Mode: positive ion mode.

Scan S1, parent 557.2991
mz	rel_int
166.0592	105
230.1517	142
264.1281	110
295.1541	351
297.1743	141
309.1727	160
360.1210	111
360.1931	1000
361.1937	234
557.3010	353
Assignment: Likely formula C29H40N4O7 ([M+H]+, ion C29H41N4O7+). A better scan would help confirm this. RT = 4.5 min.
Fragment ions: 166.0592 C7H8N3O2+; 297.1743 C10H25N4O6+; 360.1210 C17H18N3O6+; 557.3010 precursor

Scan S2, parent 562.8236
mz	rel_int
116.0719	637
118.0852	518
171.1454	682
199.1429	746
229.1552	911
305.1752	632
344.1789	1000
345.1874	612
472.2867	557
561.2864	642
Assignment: Fragments with one fitting formula: 118.0852 C5H12NO2+, 116.0719 C5H10NO2+. RT = 4.1 min

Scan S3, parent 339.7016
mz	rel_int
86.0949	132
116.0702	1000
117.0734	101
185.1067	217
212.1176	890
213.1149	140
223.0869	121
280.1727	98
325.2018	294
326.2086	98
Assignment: Fragments with one fitting formula: 116.0702 C5H10NO2+, 86.0949 C5H12N+. RT = 3.7 min

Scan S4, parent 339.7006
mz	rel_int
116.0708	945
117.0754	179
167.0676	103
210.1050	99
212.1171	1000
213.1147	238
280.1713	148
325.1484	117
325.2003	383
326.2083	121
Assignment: Fragments with one fitting formula: 116.0708 C5H10NO2+. RT = 3.8 min

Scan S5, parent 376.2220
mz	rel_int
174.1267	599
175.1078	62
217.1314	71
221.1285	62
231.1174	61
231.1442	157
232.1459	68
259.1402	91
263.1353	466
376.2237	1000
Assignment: Best ion formula, uncertain: C20H30N3O4+. Likely class: Carboxylic acids and derivatives. A better scan would help confirm this. RT = 3.8 min.
Fragment ions: 174.1267 C12H16N+; 175.1078 C7H15N2O3+; 217.1314 C13H17N2O+; 221.1285 C12H17N2O2+; 231.1174 C18H15+; 376.2237 precursor

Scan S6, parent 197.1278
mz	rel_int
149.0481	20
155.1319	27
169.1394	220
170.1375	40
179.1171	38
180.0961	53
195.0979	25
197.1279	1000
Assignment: Best ion formula, uncertain: C10H17N2O2+. A better scan would help confirm this. RT = 5.5 min

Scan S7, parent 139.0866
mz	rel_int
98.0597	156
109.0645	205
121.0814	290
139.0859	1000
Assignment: The ion is C7H11N2O+. A better scan would help confirm this. RT = 5.9 min

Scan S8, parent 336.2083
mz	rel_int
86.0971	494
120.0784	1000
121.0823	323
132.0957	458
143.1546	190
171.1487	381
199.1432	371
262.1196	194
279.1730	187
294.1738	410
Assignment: Fragments with one fitting formula: 143.1546 C8H19N2+, 86.0971 C5H12N+. RT = 3.5 min

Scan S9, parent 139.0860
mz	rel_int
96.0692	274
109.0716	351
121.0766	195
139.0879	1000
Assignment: Likely formula C7H10N2O ([M+H]+, ion C7H11N2O+). RT = 4.2 min.
Possible structures for C7H10N2O [M+H]+ (probability): 4,4a,5,8-tetrahydro-2H-pyrido[2,3-d][1,3]oxazine, C1=CNC2=NCOCC2C1 0.10; 1-methyl-4-(oxiran-2-ylmethyl)imidazole, Cn1cnc(CC2CO2)c1 0.04; 4-methyl-1-[[(2R)-oxiran-2-yl]methyl]imidazole, Cc1cn(CC2CO2)cn1 0.03; 1-methyl-5-(oxiran-2-ylmethyl)pyrazole, Cn1nccc1CC1CO1 0.03; something else 0.80
Fragment ions: 121.0766 C7H9N2+ (H2O lost); 139.0879 precursor

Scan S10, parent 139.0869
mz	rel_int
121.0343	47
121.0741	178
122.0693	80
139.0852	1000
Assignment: Likely formula C7H10N2O ([M+H]+, ion C7H11N2O+). A better scan would help confirm this. RT = 5.1 min.
Fragment ions: 121.0741 C7H9N2+ (H2O lost); 139.0852 precursor

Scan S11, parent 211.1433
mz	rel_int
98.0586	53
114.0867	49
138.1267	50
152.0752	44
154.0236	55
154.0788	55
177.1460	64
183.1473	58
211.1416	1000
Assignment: Best ion formula, uncertain: C11H19N2O2+. RT = 4.0 min

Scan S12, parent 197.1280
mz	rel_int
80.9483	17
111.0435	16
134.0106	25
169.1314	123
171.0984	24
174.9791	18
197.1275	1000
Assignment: Likely formula C10H16N2O2 ([M+H]+, ion C10H17N2O2+). A better scan would help confirm this. RT = 5.8 min.
Fragment ions: 111.0435 C6H7O2+ (C4H10N2 lost); 169.1314 C9H17N2O+ (CO lost); 197.1275 precursor

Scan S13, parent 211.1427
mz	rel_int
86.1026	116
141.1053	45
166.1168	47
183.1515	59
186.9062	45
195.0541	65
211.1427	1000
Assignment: Best ion formula, uncertain: C11H19N2O2+. A better scan would help confirm this. RT = 3.9 min

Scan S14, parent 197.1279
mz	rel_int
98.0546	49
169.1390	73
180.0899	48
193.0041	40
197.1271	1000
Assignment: Best ion formula, uncertain: C10H17N2O2+. A better scan would help confirm this. RT = 5.8 min

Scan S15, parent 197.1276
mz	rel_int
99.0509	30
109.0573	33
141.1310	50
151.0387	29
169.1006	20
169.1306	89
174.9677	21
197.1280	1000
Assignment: Best ion formula, uncertain: C10H17N2O2+. A better scan would help confirm this. RT = 5.6 min

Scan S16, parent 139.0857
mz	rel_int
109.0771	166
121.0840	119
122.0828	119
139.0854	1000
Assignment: Likely formula C7H10N2O ([M+H]+, ion C7H11N2O+). RT = 4.2 min.
Fragment ions: 109.0771 C6H9N2+ (CH2O lost); 139.0854 precursor

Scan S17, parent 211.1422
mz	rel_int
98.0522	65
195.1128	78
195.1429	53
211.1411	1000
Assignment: Best ion formula, uncertain: C11H19N2O2+. A better scan would help confirm this. RT = 4.2 min

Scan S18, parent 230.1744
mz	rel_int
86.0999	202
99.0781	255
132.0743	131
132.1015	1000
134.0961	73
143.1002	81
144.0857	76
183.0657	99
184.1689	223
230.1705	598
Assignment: Formula candidates: C12H24NO3+, score 0.50. The first would be C12H23NO3 as [M+H]+. Under C12H24NO3+: main product ions: 184.1689 C11H22NO+, 134.0961 C9H12N+, 132.1015 C6H14NO2+. Neutral losses: CH2O2 to 184.1689. RT = 4.2 min

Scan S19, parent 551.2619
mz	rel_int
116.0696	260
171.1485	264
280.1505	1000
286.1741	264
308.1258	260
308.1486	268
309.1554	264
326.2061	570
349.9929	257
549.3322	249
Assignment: Likely formula C28H34N6O6 ([M+H]+, ion C28H35N6O6+). Likely class: Carboxylic acids and derivatives. A better scan would help confirm this. RT = 4.5 min.
Fragment ions: 116.0696 C5H10NO2+; 171.1485 C9H19N2O+; 280.1505 C10H22N3O6+; 309.1554 C14H21N4O4+

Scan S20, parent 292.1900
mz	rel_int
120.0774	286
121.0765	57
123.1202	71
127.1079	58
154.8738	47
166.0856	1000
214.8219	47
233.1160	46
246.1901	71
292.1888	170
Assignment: Tentatively Phe-C8:0, CCCCCCCC(=O)NC(Cc1ccccc1)C(=O)O (C17H25NO3, [M+H]+). Likely class: Carboxylic acids and derivatives. RT = 5.0 min.
Possible structures for C17H25NO3 [M+H]+ (probability): Phe-C8:0, CCCCCCCC(=O)NC(Cc1ccccc1)C(=O)O 0.53; something else 0.47
Fragment ions: 166.0856 C9H12NO2+; 233.1160 C14H17O3+ (C3H9N lost); 292.1888 precursor

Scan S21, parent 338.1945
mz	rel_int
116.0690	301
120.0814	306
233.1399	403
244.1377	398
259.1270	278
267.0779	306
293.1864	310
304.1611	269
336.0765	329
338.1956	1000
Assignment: Best ion formula, uncertain: C18H28NO5+. A better scan would help confirm this. RT = 4.2 min

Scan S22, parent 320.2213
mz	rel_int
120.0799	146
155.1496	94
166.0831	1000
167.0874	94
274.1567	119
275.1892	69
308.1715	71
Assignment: The ion is C19H30NO3+. A better scan would help confirm this. Some main peaks are unassigned, so the spectrum may be mixed. RT = 5.7 min

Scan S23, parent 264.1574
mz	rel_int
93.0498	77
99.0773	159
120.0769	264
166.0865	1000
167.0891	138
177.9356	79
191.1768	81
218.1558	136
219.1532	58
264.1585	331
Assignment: Tentatively Phe-C6:0, CCCCCC(=O)NC(Cc1ccccc1)C(=O)O or a related isomer (C15H21NO3, [M+H]+). A better scan would help confirm this. RT = 4.3 min.
Possible structures for C15H21NO3 [M+H]+ (probability): Phe-C6:0, CCCCCC(=O)NC(Cc1ccccc1)C(=O)O 0.37; 2-(4-methylpentanoylamino)-3-phenylpropanoic acid, CC(C)CCC(=O)NC(Cc1ccccc1)C(=O)O 0.12; something else 0.51
Fragment ions: 166.0865 C9H12NO2+ (C6H10O lost); 218.1558 C14H20NO+ (CH2O2 lost); 264.1585 precursor

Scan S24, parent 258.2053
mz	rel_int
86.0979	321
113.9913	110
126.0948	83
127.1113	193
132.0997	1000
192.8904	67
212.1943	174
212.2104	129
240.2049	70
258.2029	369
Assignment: The ion is C14H28NO3+. A better scan would help confirm this. Some main peaks are unassigned, so the spectrum may be mixed. RT = 5.0 min

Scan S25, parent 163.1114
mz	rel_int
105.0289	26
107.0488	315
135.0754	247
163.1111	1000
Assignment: The ion is C11H15O+. A better scan would help confirm this. RT = 4.1 min.
Fragment ions: 107.0488 C7H7O+ (C4H8 lost); 163.1111 precursor

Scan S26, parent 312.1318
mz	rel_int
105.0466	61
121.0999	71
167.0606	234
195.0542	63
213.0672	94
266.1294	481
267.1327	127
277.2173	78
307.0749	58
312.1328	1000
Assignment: Likely formula C17H17N3O3 ([M+H]+, ion C17H18N3O3+). A better scan would help confirm this. RT = 4.9 min.
Possible structures for C17H17N3O3 [M+H]+ (probability): CC(C)C(NC(=O)c1nccc2c1[nH]c1ccccc12)C(=O)O (in silico) 0.07; CC(C)C(NC(=O)c1cc2c(cn1)[nH]c1ccccc12)C(=O)O 0.04; something else 0.89
Fragment ions: 121.0999 C9H13+; 167.0606 C11H7N2+; 195.0542 C12H7N2O+; 213.0672 C12H9N2O2+ (C5H9NO lost); 266.1294 C16H16N3O+ (CH2O2 lost); 312.1328 precursor

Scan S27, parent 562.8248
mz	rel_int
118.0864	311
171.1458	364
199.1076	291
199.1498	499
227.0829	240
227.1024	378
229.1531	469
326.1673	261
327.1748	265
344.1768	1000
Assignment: Fragments with one fitting formula: 118.0864 C5H12NO2+. RT = 4.2 min

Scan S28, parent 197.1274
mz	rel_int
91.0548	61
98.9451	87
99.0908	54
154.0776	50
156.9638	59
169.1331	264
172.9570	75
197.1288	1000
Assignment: Best ion formula, uncertain: C10H17N2O2+. RT = 5.9 min.
Fragment ions: 91.0548 C7H7+; 99.0908 C5H11N2+ (C5H6O2 lost); 169.1331 C9H17N2O+ (CO lost); 197.1288 precursor

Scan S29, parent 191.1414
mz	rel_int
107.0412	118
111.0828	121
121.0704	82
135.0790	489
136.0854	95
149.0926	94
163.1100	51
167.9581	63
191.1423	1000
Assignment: The ion is C13H19O+. A better scan would help confirm this. RT = 5.0 min

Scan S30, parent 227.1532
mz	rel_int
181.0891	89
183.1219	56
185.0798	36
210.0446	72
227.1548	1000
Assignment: Best ion formula, uncertain: C15H19N2+. RT = 5.0 min

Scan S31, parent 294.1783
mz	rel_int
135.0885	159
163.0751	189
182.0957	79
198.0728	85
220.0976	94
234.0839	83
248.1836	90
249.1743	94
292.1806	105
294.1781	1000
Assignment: Best ion formula, uncertain: C15H24N3O3+. A better scan would help confirm this. RT = 3.6 min.
Fragment ions: 163.0751 C10H11O2+; 182.0957 C13H12N+; 220.0976 C12H14NO3+ (C3H10N2 lost); 294.1781 precursor

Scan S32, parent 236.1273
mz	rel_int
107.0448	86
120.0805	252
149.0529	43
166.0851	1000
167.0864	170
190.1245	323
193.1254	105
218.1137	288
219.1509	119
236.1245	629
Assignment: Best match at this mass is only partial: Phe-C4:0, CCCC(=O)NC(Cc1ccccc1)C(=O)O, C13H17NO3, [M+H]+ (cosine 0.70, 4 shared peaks). Formula candidates: C13H18NO3+, score 0.91. The first would be C13H17NO3 as [M+H]+. Under C13H18NO3+: fragment formulas: 190.1245 C12H16NO+, 166.0851 C9H12NO2+, 120.0805 C8H10N+. RT = 3.5 min

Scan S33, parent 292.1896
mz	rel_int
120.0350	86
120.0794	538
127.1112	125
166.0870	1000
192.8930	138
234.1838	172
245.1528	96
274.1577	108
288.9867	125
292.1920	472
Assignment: Tentatively Phe-C8:0, CCCCCCCC(=O)NC(Cc1ccccc1)C(=O)O (C17H25NO3, [M+H]+). Likely class: Carboxylic acids and derivatives. RT = 5.1 min.
Possible structures for C17H25NO3 [M+H]+ (probability): Phe-C8:0, CCCCCCCC(=O)NC(Cc1ccccc1)C(=O)O 0.51; something else 0.49
Fragment ions: 120.0794 C8H10N+; 127.1112 C8H15O+; 166.0870 C9H12NO2+; 234.1838 C15H24NO+ (C2H2O2 lost); 245.1528 C16H21O2+ (CH5NO lost); 292.1920 precursor

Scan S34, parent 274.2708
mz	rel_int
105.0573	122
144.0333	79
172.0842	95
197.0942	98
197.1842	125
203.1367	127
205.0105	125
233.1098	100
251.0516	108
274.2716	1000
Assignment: Best ion formula, uncertain: C16H36NO2+. A better scan would help confirm this. RT = 4.7 min

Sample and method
Organism: Staphylococcus pasteuri
Acquired on: maXis
Sample: medium: Tryptic Soy Broth; setting: healthy human skin isolate; extract: methanol; material: bacterial culture supernatant extract
Project: Staphylococcus healthy skin isolates
MassIVE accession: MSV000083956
